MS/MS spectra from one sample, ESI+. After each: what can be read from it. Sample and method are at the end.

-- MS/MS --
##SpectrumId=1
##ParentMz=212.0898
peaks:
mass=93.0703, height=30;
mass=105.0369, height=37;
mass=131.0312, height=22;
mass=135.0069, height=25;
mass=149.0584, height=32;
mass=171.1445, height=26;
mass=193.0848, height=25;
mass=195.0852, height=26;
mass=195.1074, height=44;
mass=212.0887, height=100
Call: Likely formula C8H15NO4 ([M+Na]+, ion C8H15NNaO4+). This ion alone may not settle the call. (p = 0.76). RT 2.0 min.
Peak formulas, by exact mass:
m/z 212.0887 precursor
m/z 149.0584 C7H10NaO2+ (CH5NO2 lost)
m/z 131.0312 C3H8NaO4+ (C5H7N lost)
m/z 93.0703 C7H9+

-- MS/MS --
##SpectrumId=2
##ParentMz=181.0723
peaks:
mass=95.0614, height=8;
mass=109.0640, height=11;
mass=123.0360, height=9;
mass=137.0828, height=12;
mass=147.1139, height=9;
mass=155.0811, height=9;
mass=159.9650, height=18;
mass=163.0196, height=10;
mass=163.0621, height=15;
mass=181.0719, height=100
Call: Ion formula probably C7H9N4O2+. RT 0.8 min.

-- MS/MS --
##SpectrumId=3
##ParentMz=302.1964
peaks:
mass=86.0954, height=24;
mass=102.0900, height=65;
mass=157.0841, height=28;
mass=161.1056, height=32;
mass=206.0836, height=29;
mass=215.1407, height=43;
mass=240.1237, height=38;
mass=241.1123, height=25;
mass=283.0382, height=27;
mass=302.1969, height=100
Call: Small ions: 86.0954 C5H12N+. Possible markers: 86.0954 (leucine or isoleucine immonium). Tentative formulas, best first: C15H28NO5+, score 0.30. RT 0.9 min.

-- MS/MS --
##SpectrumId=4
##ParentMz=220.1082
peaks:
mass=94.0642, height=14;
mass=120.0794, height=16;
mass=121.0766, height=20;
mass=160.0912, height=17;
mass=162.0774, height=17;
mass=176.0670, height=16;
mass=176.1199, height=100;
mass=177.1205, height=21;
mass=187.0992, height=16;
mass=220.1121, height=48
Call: Ion formula probably C11H14N3O2+. (p = 0.54). RT 0.8 min.
Peak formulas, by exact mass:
m/z 176.1199 C10H14N3+ (CO2 lost)
m/z 121.0766 C7H9N2+ (C4H5NO2 lost)
m/z 120.0794 C8H10N+
m/z 94.0642 C6H8N+

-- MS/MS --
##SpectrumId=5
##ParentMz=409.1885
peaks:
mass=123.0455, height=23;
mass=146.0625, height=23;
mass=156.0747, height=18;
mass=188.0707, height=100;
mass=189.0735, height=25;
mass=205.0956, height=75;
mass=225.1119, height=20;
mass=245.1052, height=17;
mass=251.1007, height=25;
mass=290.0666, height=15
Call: Ion formula probably C22H25N4O4+. A better scan would help confirm this. (p = 0.87). RT 1.3 min.
Peak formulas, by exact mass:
m/z 251.1007 C12H15N2O4+
m/z 188.0707 C11H10NO2+
m/z 123.0455 C7H7O2+

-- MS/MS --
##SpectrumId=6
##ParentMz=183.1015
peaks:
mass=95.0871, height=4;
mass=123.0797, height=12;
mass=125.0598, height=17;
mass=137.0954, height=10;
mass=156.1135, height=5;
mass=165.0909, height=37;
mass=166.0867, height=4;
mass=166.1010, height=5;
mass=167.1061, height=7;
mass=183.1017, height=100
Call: Likely formula C10H14O3 ([M+H]+, ion C10H15O3+). A better scan would help confirm this. (p = 0.81). RT 2.0 min.
Peak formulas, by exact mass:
m/z 183.1017 precursor
m/z 165.0909 C10H13O2+ (H2O lost)
m/z 137.0954 C9H13O+ (CH2O2 lost)
m/z 125.0598 C7H9O2+ (C3H6O lost)
m/z 123.0797 C8H11O+ (C2H4O2 lost)
m/z 95.0871 C7H11+ (C3H4O3 lost)

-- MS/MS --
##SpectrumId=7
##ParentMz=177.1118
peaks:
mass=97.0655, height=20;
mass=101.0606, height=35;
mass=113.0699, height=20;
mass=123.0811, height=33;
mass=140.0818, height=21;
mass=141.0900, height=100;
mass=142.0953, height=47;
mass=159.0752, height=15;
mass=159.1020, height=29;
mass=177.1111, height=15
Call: Likely formula C8H16O4 ([M+H]+, ion C8H17O4+). (p = 0.90). RT 1.0 min.
Peak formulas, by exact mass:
m/z 177.1111 precursor
m/z 159.1020 C8H15O3+ (H2O lost)
m/z 141.0900 C8H13O2+ (2 H2O lost)
m/z 123.0811 C8H11O+ (3 H2O lost)
m/z 101.0606 C5H9O2+ (C3H8O2 lost)
m/z 97.0655 C6H9O+ (C2H8O3 lost)
Possible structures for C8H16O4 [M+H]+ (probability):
CC(O)C1(O)CCC(O)OC1C (in silico) (8%)
2,3-Dihydropyrenophorolic acid, CC(O)CCC(O)CCC(=O)O (4%)
not listed (88%)

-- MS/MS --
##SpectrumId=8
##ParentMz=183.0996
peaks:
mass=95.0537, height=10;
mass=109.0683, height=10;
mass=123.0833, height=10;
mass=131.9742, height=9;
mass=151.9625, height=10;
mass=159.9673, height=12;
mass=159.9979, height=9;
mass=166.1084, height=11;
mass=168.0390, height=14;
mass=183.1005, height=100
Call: Ion formula probably C10H15O3+. A better scan would help confirm this. RT 1.6 min.

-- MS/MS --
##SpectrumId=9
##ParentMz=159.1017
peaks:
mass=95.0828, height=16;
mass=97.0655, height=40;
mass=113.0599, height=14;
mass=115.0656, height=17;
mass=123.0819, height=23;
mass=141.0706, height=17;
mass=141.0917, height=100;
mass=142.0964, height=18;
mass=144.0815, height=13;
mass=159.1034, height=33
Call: Ion formula C8H15O3+; adduct and structure open. A better scan would help confirm this. (p = 0.96). RT 1.6 min.
Peak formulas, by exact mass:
m/z 159.1034 precursor
m/z 141.0917 C8H13O2+ (H2O lost)
m/z 123.0819 C8H11O+ (2 H2O lost)
m/z 113.0599 C6H9O2+ (C2H6O lost)
m/z 97.0655 C6H9O+ (C2H6O2 lost)
Possible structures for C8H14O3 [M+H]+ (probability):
5-ethyl-5-(hydroxymethyl)-3-methyloxolan-2-one, CCC1(CO)CC(C)C(=O)O1 (5%)
3,4,6,7,8,8a-hexahydro-2H-cyclopenta[b][1,4]dioxepin-5a-ol, OC12CCCC1OCCCO2 (3%)
2,5-dimethyl-6-oxohexanoic acid, CC(C=O)CCC(C)C(=O)O (3%)
not listed (89%)

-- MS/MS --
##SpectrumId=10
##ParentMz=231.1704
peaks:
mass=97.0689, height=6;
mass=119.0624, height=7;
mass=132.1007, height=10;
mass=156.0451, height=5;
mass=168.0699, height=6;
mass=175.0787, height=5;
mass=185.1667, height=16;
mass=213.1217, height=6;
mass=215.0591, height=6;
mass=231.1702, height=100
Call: Ion formula probably C11H23N2O3+. A better scan would help confirm this. RT 1.7 min.

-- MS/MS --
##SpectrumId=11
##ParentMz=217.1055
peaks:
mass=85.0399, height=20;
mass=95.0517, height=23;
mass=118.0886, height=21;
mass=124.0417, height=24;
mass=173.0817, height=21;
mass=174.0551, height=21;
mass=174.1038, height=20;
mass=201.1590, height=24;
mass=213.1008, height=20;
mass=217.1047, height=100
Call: Ion formula probably C10H17O5+. A better scan would help confirm this. Much of the strong signal is not assigned to this ion. RT 0.9 min.

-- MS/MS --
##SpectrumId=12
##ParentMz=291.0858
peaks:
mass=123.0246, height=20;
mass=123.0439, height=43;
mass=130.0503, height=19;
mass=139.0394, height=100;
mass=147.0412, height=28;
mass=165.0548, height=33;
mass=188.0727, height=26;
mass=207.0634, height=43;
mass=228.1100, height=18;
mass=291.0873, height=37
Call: [M+H]+ of C15H14O6; a weak lead is epicatechin, Oc1cc(O)c2c(c1)OC(c1ccc(O)c(O)c1)C(O)C2 or something close to it. Much of the strong signal is not assigned to this ion. RT 1.9 min.

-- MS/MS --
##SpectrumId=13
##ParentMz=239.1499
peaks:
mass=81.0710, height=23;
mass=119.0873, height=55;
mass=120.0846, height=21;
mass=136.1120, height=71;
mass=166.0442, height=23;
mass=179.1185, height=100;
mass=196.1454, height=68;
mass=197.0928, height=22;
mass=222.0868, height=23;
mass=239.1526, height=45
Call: Precursor loses HNCO to 196.1454. Small ions: 81.0710 C6H9+. Tentative formulas, best first: C11H19N4O2+, score 0.18. RT 1.8 min.

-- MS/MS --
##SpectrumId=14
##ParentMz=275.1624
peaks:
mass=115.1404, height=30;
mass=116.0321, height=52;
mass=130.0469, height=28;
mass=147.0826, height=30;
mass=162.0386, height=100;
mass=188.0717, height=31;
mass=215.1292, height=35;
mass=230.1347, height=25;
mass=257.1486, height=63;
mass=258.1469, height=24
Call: Ion formula C12H23N2O5+; adduct and structure open. A better scan would help confirm this. Much of the strong signal is not assigned to this ion. RT 1.9 min.

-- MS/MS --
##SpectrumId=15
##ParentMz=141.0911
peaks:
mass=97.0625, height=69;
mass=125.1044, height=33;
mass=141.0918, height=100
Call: Ion formula C8H13O2+; adduct and structure open. A better scan would help confirm this. RT 0.9 min.

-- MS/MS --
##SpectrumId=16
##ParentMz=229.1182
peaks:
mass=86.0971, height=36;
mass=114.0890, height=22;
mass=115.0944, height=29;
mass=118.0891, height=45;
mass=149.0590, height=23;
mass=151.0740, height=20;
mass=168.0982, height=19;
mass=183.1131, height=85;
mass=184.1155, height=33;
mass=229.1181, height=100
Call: Ion formula C10H17N2O4+; adduct and structure open. A better scan would help confirm this. RT 1.3 min.

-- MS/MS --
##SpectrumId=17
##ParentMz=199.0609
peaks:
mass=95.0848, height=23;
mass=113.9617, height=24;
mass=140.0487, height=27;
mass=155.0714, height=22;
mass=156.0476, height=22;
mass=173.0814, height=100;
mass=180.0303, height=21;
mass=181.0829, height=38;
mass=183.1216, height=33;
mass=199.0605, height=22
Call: Ion formula probably C9H11O5+. A better scan would help confirm this. Much of the strong signal is not assigned to this ion. RT 1.7 min.

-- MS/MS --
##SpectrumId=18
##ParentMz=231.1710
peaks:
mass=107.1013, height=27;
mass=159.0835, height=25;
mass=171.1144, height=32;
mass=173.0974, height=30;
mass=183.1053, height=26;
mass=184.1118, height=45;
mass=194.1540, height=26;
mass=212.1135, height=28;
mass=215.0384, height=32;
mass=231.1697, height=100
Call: Ion formula C11H23N2O3+; adduct and structure open. A better scan would help confirm this. Much of the strong signal is not assigned to this ion. RT 1.1 min.

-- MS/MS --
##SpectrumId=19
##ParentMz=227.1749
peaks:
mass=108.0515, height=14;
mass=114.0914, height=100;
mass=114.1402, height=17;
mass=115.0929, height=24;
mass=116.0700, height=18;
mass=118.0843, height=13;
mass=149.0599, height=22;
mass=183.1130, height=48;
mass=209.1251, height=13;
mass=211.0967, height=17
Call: Ion formula probably C12H23N2O2+. (p = 0.54). RT 1.5 min.
Peak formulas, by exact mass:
m/z 183.1130 C9H15N2O2+ (C3H8 lost)
m/z 116.0700 C5H10NO2+
m/z 114.0914 C6H12NO+

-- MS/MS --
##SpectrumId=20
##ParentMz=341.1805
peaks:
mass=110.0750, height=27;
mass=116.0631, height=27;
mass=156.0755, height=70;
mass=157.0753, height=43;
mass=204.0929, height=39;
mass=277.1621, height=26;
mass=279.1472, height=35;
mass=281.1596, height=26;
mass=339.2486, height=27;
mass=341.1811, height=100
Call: Precursor loses C2H4O2 to 281.1596, CH2O2 + H2O to 277.1621. RT 1.8 min.

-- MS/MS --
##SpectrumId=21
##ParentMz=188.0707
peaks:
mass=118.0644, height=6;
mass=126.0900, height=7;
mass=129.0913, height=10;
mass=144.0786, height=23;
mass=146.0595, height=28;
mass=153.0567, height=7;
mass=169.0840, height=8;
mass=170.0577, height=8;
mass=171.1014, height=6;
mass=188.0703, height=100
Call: Ion formula C11H10NO2+; adduct and structure open. RT 1.1 min.

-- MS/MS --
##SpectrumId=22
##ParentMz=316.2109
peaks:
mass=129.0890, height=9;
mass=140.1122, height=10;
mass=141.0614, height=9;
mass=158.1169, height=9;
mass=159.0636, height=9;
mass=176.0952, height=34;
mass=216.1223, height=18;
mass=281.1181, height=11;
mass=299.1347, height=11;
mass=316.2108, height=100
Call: Ion formula probably C16H30NO5+. RT 2.0 min.

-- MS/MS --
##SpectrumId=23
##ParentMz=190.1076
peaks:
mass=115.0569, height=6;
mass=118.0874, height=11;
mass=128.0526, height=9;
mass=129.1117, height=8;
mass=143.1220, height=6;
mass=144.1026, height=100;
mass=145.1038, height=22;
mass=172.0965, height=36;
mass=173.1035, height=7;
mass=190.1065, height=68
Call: Ion formula C8H16NO4+; adduct and structure open. Class: Carboxylic acids and derivatives. A better scan would help confirm this. (p = 0.98). RT 2.0 min.
Peak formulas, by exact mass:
m/z 190.1065 precursor
m/z 172.0965 C8H14NO3+ (H2O lost)
m/z 144.1026 C7H14NO2+ (CH2O2 lost)
m/z 118.0874 C5H12NO2+ (C3H4O2 lost)

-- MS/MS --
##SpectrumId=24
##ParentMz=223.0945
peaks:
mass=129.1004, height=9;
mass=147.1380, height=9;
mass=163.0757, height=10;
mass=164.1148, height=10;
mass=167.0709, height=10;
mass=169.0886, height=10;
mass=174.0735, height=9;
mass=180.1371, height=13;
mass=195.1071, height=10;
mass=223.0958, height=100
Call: Unassigned. RT 1.9 min.

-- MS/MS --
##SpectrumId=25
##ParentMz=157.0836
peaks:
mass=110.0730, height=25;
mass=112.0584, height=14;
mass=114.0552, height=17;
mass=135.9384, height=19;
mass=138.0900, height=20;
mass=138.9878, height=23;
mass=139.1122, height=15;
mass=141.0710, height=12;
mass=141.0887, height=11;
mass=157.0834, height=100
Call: Ion formula probably C6H14NaO3+. A better scan would help confirm this. RT 0.9 min.

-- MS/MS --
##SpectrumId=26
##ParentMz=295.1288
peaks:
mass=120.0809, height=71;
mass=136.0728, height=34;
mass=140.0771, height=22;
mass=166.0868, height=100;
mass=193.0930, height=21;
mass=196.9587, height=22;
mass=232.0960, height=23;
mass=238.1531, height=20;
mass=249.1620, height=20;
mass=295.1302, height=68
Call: Tentatively Glutamylphenylalanine, NC(CCC(=O)NC(Cc1ccccc1)C(=O)O)C(=O)O (C14H18N2O5, [M+H]+). Class: Carboxylic acids and derivatives. (p = 0.56). RT 1.8 min.
Peak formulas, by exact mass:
m/z 295.1302 precursor
m/z 232.0960 C13H14NO3+ (CH5NO2 lost)
m/z 166.0868 C9H12NO2+
m/z 120.0809 C8H10N+
Possible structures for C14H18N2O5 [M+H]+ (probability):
Glutamylphenylalanine, NC(CCC(=O)NC(Cc1ccccc1)C(=O)O)C(=O)O (56%)
CC(=O)NC(CO)C(=O)NC(Cc1ccccc1)C(=O)O (8%)
not listed (36%)

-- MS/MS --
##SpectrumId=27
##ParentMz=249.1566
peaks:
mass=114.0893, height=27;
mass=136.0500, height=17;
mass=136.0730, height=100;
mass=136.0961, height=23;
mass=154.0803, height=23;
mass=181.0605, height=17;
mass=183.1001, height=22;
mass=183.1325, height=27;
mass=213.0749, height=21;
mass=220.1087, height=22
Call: Ion formula C12H22N2NaO2+; adduct and structure open. A better scan would help confirm this. RT 1.4 min.

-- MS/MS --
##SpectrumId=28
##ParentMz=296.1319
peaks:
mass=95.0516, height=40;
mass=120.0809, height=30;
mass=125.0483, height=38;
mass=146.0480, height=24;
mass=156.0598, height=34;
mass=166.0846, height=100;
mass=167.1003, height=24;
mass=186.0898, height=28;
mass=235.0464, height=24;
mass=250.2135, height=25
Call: [M+H]+ of C14H18N2O5; a weak lead is Glutamylphenylalanine, NC(CCC(=O)NC(Cc1ccccc1)C(=O)O)C(=O)O or something close to it. The selected precursor is its M+1 isotope peak. (p = 0.51). RT 1.9 min.

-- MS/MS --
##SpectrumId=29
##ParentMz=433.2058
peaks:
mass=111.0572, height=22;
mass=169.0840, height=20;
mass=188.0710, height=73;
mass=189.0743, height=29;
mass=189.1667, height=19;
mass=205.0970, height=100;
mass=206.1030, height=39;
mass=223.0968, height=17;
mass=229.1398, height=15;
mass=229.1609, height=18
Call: Likely formula C21H28N4O6 ([M+H]+, ion C21H29N4O6+). A better scan would help confirm this. (p = 0.86). RT 1.3 min.
Peak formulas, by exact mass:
m/z 229.1609 C16H21O+
m/z 205.0970 C11H13N2O2+
m/z 188.0710 C11H10NO2+
m/z 111.0572 C5H7N2O+

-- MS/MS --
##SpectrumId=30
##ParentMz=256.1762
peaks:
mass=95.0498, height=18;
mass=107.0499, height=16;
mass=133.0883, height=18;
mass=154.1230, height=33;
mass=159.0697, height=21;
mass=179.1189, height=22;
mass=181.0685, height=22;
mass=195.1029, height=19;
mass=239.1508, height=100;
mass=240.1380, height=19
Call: Precursor loses NH3 to 239.1508. RT 1.8 min.

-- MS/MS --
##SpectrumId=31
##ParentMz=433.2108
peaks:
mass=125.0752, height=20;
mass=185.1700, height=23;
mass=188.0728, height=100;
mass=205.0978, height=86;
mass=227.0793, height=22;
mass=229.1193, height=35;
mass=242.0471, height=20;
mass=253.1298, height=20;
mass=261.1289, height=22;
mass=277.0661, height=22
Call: Likely formula C21H28N4O6 ([M+H]+, ion C21H29N4O6+). A better scan would help confirm this. (p = 0.80). RT 1.1 min.
Peak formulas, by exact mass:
m/z 261.1289 C19H17O+
m/z 253.1298 C11H17N4O3+
m/z 242.0471 C13H8NO4+
m/z 229.1193 C10H17N2O4+
m/z 205.0978 C11H13N2O2+
m/z 188.0728 C11H10NO2+

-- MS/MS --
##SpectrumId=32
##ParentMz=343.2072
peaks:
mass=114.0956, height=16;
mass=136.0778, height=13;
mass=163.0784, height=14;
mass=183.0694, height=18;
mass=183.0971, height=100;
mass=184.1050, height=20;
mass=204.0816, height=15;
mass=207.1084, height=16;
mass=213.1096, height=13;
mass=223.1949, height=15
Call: Ion formula C16H32NaO6+; adduct and structure open. A better scan would help confirm this. Much of the strong signal is not assigned to this ion. RT 1.3 min.

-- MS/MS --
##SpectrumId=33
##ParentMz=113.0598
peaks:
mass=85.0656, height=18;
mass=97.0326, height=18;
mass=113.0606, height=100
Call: Likely formula C6H8O2 ([M+H]+, ion C6H9O2+). A better scan would help confirm this. (p = 0.74). RT 1.2 min.
Peak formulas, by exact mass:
m/z 113.0606 precursor
m/z 85.0656 C5H9O+ (CO lost)

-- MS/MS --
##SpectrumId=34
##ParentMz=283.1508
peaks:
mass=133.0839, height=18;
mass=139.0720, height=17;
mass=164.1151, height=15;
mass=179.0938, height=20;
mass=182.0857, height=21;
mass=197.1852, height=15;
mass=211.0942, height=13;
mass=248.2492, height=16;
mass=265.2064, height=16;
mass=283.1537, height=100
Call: Ion formula probably C15H23O5+. A better scan would help confirm this. Much of the strong signal is not assigned to this ion. RT 2.1 min.

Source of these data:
Source: Homo sapiens
Acquired on: maXis
Preparation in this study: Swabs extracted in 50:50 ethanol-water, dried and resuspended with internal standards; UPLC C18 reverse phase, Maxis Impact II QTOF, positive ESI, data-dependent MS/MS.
Clinical group: healthy
Method: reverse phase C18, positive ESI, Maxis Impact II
Material: skin swab, chest
Time: Week 11
Dataset: Lululemon clothes study
Accession: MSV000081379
